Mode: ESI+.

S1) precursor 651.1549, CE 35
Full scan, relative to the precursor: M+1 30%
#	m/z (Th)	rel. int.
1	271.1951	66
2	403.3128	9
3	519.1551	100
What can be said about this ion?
Ion formula probably C29H31O17+. This scan alone may not settle the call. Much of the strong signal is not assigned to this ion. RT = 2842 s

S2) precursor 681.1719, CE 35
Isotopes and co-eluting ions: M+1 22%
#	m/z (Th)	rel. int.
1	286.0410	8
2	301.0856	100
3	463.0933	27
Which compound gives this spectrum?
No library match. Candidate ion formulas, none certain: C36H29N2O12+ (100% of fragment height). RT = 2840 s

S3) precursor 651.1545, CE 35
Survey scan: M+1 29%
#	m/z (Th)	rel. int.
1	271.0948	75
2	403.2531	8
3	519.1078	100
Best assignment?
Ion formula probably C29H31O17+. This scan alone may not settle the call. Much of the strong signal is not assigned to this ion. RT = 2844 s

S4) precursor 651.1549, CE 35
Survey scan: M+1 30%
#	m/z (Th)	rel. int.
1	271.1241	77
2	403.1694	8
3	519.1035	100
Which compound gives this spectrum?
Ion formula probably C29H31O17+. This scan alone may not settle the call. Much of the strong signal is not assigned to this ion. RT = 2842 s

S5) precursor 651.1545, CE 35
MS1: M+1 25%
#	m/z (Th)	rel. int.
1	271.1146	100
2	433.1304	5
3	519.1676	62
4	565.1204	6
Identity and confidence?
Ion formula probably C29H31O17+. This scan alone may not settle the call. Much of the strong signal is not assigned to this ion. RT = 2868 s

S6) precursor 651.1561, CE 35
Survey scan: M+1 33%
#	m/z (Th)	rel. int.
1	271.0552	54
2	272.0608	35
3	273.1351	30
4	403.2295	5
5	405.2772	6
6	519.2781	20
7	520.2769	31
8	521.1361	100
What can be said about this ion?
Ion formula probably C29H31O17+. This scan alone may not settle the call. Much of the strong signal is not assigned to this ion. RT = 2838 s

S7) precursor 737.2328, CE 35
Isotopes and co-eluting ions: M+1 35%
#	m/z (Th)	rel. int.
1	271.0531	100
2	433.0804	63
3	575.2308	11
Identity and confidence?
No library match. Candidate ion formulas, none certain: C26H42N4NaO19+ (88% of fragment height). Top candidate: [M+Na]+ of C26H42N4O19. RT = 2839 s

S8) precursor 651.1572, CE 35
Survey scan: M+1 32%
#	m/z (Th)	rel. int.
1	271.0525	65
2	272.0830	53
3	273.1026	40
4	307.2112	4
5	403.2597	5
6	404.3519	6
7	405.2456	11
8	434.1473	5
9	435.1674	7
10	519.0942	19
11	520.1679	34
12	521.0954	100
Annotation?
Ion formula probably C29H31O17+. This scan alone may not settle the call. RT = 2836 s

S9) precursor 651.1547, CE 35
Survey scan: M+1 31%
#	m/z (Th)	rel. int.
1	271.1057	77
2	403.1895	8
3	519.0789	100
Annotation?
Ion formula probably C29H31O17+. This scan alone may not settle the call. RT = 2840 s.
Assigned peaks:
519.0789 C23H19O14+

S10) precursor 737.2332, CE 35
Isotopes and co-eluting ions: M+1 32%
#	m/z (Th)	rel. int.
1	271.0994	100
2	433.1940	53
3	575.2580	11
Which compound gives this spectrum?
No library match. Candidate ion formulas, none certain: C26H42N4NaO19+ (95% of fragment height). RT = 2828 s

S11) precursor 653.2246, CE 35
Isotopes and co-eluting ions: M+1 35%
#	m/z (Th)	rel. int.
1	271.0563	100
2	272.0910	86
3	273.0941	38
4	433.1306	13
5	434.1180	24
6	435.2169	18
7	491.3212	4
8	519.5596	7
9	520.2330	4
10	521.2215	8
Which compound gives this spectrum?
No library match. Candidate ion formulas, none certain: C38H34N2NaO7+ (81% of fragment height). RT = 2824 s

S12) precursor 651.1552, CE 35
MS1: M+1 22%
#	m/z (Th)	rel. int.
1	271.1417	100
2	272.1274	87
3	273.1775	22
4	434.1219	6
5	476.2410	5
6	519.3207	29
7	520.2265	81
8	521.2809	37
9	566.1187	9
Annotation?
[M+H]+ of C29H34Cl2N6O3S2; a weak lead is Avatrombopag, O=C(Nc1nc(-c2cc(Cl)cs2)c(N2CCN(C3CCCCC3)CC2)s1)c1cnc(N2CCC(C(=O)O)CC2)c(Cl)c1 or something close to it. The selected precursor is its M+2 isotope peak. RT = 2860 s

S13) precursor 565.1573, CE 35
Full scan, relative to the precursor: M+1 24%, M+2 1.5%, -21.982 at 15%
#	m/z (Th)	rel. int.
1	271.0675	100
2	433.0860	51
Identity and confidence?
Ion formula probably C26H29O14+. This scan alone may not settle the call. RT = 2824 s

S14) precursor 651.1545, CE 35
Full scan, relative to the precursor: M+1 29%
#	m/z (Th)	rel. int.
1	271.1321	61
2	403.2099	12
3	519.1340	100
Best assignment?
Ion formula probably C29H31O17+. This scan alone may not settle the call. RT = 2844 s.
Assigned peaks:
519.1340 C21H27O15+
271.1321 C17H19O3+

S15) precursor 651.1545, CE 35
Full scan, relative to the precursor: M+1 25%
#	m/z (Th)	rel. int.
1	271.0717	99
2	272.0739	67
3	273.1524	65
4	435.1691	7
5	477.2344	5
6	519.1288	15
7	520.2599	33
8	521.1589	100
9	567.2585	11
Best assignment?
Ion formula probably C29H31O17+. This scan alone may not settle the call. Much of the strong signal is not assigned to this ion. RT = 2864 s

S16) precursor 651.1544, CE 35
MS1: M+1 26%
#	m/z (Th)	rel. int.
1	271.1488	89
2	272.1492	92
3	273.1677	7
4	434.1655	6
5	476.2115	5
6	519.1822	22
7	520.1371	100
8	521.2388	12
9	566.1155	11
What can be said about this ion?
Ion formula probably C29H35Cl2N6O3S2+. The selected precursor is its M+2 isotope peak. RT = 2861 s

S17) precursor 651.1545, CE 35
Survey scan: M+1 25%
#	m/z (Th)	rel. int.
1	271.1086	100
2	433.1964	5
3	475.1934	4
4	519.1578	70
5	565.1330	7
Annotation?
Ion formula probably C29H31O17+. This scan alone may not settle the call. Much of the strong signal is not assigned to this ion. RT = 2868 s

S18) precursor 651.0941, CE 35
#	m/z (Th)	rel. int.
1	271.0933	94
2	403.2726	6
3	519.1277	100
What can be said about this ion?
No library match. Candidate ion formulas, none certain: C29H24NaO16+ (77% of fragment height). The spectrum may be mixed. RT = 2849 s

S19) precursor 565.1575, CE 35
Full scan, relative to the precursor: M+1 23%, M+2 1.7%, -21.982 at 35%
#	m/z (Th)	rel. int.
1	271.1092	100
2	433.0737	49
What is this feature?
Ion formula probably C26H29O14+. This scan alone may not settle the call. RT = 2821 s

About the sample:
Listed for the study as a whole: Petroselinum crispum, blank sample
Acquired on: LTQ-FT (Thermo Fisher Scientific)
This injection: tissue: root; organism: Petroselinum crispum; cultivar: Paramount
Study: LC-MS analysis of parsley
